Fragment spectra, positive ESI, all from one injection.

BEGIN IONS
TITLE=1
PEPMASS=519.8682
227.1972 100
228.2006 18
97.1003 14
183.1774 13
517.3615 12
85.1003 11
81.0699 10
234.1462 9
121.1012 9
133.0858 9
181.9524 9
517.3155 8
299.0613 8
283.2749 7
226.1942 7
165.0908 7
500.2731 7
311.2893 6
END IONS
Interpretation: By mass alone: 121.1012 C9H13+, 97.1003 C7H13+, 85.1003 C6H13+, 81.0699 C6H9+. No formula scored well. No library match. tR 8.8 min.

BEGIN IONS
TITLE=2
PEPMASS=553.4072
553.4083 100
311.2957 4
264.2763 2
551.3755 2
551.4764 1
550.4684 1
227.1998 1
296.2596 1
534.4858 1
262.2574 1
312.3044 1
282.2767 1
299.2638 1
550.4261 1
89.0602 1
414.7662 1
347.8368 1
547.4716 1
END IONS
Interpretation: Tentative composition C30H58NaO7+. A better scan would help confirm this. tR 8.8 min.

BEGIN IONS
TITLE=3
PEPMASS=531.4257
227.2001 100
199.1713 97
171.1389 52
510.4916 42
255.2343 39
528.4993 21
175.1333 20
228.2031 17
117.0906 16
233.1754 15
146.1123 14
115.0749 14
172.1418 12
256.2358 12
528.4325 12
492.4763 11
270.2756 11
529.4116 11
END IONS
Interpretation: Tentative composition C30H59O7+. tR 8.8 min.

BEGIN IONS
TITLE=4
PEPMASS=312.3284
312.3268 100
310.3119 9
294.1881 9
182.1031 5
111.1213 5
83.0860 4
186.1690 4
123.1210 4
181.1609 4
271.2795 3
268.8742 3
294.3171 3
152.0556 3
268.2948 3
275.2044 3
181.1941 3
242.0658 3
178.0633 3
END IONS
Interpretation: Precursor loses H2O to 294.3171. By mass alone: 83.0860 C6H11+. No formula scored well. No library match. tR 8.8 min.

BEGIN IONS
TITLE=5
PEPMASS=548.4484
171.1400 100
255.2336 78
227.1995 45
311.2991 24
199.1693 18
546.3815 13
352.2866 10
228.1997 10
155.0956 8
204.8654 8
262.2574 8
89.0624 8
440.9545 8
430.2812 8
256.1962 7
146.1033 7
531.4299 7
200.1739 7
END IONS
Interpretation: Tentative composition C30H62NO7+. A better scan would help confirm this. tR 8.8 min.

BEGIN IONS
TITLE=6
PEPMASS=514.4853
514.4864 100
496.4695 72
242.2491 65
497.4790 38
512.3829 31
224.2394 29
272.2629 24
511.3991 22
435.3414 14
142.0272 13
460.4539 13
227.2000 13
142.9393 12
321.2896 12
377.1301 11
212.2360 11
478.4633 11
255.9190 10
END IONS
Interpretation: Precursor loses 2 H2O to 478.4633, 3 H2O to 460.4539. No formula scored well. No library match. tR 8.9 min.

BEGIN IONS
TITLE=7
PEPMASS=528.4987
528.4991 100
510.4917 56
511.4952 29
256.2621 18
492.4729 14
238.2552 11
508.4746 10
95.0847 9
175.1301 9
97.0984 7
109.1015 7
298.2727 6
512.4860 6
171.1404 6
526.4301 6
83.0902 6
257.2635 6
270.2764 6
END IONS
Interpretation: Ion formula C32H66NO4+; adduct and structure open. tR 8.9 min.

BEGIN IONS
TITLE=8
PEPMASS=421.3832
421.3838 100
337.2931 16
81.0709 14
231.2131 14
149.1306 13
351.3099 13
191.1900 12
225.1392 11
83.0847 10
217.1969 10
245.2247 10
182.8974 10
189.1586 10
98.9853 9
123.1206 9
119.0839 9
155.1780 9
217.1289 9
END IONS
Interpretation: Tentative composition C31H49+. A better scan would help confirm this. tR 8.9 min.

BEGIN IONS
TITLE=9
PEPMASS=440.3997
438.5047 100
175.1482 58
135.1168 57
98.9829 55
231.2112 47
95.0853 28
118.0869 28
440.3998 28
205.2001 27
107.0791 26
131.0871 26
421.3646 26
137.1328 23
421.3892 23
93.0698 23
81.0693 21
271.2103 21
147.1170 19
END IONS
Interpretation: By mass alone: 147.1170 C11H15+, 137.1328 C10H17+, 135.1168 C10H15+, 118.0869 C5H12NO2+, 95.0853 C7H11+, 93.0698 C7H9+, 81.0693 C6H9+. No formula scored well. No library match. tR 8.9 min.

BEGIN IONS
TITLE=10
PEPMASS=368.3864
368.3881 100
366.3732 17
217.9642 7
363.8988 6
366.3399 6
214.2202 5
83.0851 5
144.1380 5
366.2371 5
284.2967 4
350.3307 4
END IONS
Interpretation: Tentative composition C24H50NO+. A better scan would help confirm this. tR 8.9 min.

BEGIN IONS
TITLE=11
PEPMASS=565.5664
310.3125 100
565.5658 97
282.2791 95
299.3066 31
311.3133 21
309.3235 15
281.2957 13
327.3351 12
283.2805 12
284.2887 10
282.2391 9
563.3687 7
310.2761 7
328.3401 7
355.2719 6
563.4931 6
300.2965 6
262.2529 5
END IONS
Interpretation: Ion formula C36H73N2O2+; adduct and structure open. A better scan would help confirm this. tR 8.9 min.

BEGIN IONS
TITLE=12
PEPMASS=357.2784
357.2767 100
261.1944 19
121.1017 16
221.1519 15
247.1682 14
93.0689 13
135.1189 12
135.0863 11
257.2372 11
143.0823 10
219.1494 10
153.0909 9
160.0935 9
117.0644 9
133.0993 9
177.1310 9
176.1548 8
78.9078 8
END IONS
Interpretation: Tentative composition C24H37O2+. tR 8.9 min.

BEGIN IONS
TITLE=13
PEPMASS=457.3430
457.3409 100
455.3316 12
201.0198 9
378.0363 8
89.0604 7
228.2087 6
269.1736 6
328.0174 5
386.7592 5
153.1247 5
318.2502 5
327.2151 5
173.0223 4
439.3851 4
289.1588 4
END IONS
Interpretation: Tentative composition C28H45N2O3+. A better scan would help confirm this. tR 9.0 min.

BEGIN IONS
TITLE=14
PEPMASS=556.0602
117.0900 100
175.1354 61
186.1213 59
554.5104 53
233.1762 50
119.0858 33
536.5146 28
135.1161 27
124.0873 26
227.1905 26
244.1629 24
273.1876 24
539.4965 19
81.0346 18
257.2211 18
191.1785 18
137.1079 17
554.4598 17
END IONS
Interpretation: By mass alone: 137.1079 C8H13N2+, 135.1161 C10H15+, 119.0858 C9H11+. No formula scored well. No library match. tR 9.0 min.

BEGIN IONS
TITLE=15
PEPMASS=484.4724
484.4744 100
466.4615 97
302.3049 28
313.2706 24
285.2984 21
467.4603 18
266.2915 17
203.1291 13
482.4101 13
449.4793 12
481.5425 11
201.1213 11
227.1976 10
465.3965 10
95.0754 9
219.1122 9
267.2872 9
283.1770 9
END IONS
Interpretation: Likely formula C30H61NO3 ([M+H]+, ion C30H62NO3+). tR 9.0 min.

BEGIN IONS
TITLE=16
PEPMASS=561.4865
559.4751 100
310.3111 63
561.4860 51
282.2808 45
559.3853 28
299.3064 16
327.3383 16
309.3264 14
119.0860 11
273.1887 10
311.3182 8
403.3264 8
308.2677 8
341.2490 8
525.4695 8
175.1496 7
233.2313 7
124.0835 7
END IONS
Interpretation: Tentative composition C36H65O4+. A better scan would help confirm this. tR 9.0 min.

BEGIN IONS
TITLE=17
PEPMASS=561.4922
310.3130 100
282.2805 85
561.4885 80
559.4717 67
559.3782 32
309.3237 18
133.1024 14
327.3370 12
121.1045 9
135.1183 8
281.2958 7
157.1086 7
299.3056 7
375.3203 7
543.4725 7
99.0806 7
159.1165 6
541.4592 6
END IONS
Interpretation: By mass alone: 159.1165 C12H15+, 99.0806 C6H11O+. No formula scored well. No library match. tR 9.0 min.

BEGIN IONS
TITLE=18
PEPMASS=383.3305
121.0648 100 C8H9O+
383.3321 30 C27H43O+ precursor
257.1888 13 C18H25O+
83.0849 10 C6H11+
128.1614 10
135.0826 9
121.1011 8 C9H13+
381.4382 7
369.3235 7
99.0828 7
147.1170 7 C11H15+
329.2864 6
338.3631 6
221.1488 6
162.1004 6
87.0435 5
262.2664 5
95.0500 5
END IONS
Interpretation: Tentative composition C27H43O+. tR 9.0 min.
Structure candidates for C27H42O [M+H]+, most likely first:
- CC(C)CCCC(C)C1CCC2C3CCC4=CC(=O)C=CC4(C)C3CCC12C, p=0.10
- CCCCC1CCC(C2CCC3CC(c4ccc(OC)cc4)CCC3C2)CC1, p=0.05
- CCCCC1CCC(CCC2CC=C(CCc3ccc(OC)cc3)CC2)CC1, p=0.05
- CCCCC1CCC2CC(C3CCC(c4ccc(OC)cc4)CC3)CCC2C1, p=0.04
- CCC1CCC(CCC2CCC3CC(c4ccc(OC)cc4)CCC3C2)CC1, p=0.04
- none of these, p=0.72

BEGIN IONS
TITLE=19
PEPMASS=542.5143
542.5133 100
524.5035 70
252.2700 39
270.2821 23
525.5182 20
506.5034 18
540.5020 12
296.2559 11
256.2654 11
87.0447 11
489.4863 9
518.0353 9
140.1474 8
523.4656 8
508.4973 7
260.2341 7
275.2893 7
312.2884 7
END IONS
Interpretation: Ion formula C33H68NO4+; adduct and structure open. tR 9.1 min.

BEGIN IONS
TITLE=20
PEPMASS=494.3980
98.9843 100 H4O4P+
267.1729 24
435.3611 17 C24H52O4P+
212.2431 6
365.1940 6
227.2017 6
236.2330 6
109.1017 5 C8H13+
255.2318 5 C16H31O2+
269.1771 5
436.3639 4
133.0894 4
171.1479 4
225.2447 4
187.0352 4
289.1502 4
377.2068 4
116.9952 3
END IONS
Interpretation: Tentative composition C26H57NO5P+. A better scan would help confirm this. tR 9.1 min.

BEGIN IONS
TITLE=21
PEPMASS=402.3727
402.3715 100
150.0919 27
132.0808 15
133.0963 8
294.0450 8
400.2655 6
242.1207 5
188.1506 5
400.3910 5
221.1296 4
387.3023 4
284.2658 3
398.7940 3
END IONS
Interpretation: Tentative composition C27H48NO+. A better scan would help confirm this. tR 9.1 min.

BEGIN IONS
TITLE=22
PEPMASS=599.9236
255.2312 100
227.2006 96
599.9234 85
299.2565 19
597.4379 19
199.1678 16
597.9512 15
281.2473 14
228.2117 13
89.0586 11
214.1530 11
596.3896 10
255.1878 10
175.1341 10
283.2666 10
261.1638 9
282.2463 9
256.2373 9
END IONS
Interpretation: By mass alone: 89.0586 C4H9O2+. No formula scored well. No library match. tR 9.1 min.

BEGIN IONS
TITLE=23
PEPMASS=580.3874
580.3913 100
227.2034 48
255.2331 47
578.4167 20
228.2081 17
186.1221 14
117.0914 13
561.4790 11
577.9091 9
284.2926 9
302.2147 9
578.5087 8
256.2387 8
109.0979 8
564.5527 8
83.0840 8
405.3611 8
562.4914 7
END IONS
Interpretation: By mass alone: 117.0914 C6H13O2+. No formula scored well. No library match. tR 9.1 min.

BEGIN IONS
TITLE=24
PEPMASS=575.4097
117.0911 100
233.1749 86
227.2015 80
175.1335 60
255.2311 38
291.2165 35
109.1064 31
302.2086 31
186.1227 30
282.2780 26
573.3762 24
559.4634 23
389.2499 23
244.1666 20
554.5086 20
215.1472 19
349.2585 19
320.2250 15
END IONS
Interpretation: By mass alone: 117.0911 C6H13O2+. No formula scored well. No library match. tR 9.2 min.

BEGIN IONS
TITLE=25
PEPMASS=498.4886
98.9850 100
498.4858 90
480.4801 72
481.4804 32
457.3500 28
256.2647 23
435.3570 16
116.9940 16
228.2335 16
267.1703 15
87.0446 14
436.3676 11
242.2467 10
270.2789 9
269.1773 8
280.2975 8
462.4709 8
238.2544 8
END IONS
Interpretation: Ion formula C31H64NO3+; adduct and structure open. A better scan would help confirm this. tR 9.2 min.

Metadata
Species: Homo sapiens
Mass spectrometer: maXis impact HD
Preparation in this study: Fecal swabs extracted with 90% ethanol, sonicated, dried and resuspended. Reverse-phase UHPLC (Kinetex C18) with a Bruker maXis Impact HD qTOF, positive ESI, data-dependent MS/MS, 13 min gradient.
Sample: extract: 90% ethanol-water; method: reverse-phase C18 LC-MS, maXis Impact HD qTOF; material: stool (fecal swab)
Dataset: American Gut Phase 1 - Metabolomics
Keywords: human, stool, fecal, metabolome
